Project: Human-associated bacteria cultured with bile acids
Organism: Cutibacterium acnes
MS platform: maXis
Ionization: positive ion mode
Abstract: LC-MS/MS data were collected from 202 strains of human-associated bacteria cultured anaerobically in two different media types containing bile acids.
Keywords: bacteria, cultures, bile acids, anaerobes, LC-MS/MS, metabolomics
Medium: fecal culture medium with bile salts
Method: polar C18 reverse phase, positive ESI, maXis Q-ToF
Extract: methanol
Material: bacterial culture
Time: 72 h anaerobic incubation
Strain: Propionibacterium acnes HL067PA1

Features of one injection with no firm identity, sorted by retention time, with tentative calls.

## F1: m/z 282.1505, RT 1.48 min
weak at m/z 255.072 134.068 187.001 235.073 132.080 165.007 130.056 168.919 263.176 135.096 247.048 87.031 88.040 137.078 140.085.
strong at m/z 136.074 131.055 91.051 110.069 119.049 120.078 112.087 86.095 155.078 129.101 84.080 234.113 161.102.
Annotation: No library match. Formula: undetermined. Small ions: 132.080 C9H10N+, 86.095 C5H12N+, 84.080 C5H10N+.

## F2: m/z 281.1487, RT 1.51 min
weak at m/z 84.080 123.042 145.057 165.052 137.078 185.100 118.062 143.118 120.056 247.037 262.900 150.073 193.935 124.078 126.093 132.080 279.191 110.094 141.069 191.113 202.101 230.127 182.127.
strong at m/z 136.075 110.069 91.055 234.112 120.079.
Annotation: [M+H]+ of C14H20N2O4; a weak lead is Val-Tyr, CC(C)C(N)C(=O)NC(Cc1ccc(O)cc1)C(=O)O or something close to it. Estimated probability 0.59.
Peak formulas, by exact mass: 234.112 = C13H16NO3+ (CH5NO lost); 143.118 = C7H15N2O+ (C7H6O3 lost); 141.069 = C11H9+ (C3H12N2O4 lost); 136.075 = C8H10NO+ (C6H11NO3 lost); 132.080 = C9H10N+ (C5H11NO4 lost); 84.080 = C5H10N+ (C9H11NO4 lost)

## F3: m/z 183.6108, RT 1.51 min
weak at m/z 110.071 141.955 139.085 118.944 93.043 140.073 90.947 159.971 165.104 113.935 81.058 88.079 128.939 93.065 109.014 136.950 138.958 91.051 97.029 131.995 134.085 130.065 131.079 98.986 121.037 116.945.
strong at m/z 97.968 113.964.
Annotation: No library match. Formula: undetermined.

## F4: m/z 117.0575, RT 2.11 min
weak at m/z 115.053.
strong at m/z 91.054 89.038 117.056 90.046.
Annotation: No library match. Formula: undetermined. Neutral losses: HCN to 90.046. Small ions: 89.038 C7H5+.

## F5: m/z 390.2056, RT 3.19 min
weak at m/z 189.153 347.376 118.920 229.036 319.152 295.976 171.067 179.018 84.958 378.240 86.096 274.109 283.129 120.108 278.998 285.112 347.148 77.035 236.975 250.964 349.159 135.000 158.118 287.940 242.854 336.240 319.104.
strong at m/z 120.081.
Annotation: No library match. Formula: undetermined. Small ions: 158.118 C8H16NO2+, 120.081 C8H10N+, 86.096 C5H12N+.

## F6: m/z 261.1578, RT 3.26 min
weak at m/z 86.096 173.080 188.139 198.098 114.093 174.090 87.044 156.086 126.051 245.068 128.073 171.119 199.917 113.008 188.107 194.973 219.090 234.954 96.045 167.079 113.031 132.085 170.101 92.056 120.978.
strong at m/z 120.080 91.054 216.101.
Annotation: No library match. Formula: undetermined. Small ions: 120.080 C8H10N+, 91.054 C7H7+, 87.044 C4H7O2+, 86.096 C5H12N+.

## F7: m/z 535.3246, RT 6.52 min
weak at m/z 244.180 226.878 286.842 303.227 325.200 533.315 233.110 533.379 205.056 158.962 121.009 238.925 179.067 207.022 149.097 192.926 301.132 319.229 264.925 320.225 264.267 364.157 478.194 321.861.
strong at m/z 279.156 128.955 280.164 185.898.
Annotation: Ion formula probably C28H48NaO8+. Estimated probability 0.69.
Peak formulas, by exact mass: 279.156 = C14H24NaO4+; 179.067 = C8H12NaO3+

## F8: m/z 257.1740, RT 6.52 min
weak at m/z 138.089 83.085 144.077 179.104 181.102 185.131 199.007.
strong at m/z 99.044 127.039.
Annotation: Ion formula probably C14H25O4+. Estimated probability 0.50.
Peak formulas, by exact mass: 127.039 = C6H7O3+ (C8H18O lost); 99.044 = C5H7O2+ (C9H18O2 lost); 83.085 = C6H11+ (C8H14O4 lost)
Possible structures for C14H24O4 [M+H]+ (probability): dibutyl cyclobutane-1,1-dicarboxylate, CCCCOC(=O)C1(C(=O)OCCCC)CCC1 11%; something else 89%
